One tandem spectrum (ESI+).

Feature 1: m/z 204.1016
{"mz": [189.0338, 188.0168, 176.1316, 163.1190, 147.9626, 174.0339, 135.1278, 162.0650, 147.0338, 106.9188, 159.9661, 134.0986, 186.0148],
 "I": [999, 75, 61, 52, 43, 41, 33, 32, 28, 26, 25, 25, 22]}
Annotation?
Composition C12H14NO2+; not identified further. A better scan would help confirm this. Some main peaks are unassigned, so the spectrum may be mixed. It comes off at 82.1 min. CE 35.

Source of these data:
Listed for the study as a whole: Petroselinum crispum, blank sample
Mass spectrometer: LTQ-FT (Thermo Fisher Scientific)
This injection: treatment: cultivation shelf grown; cultivar: Paramount; organism: Petroselinum crispum
Title: LC-MS analysis of parsley
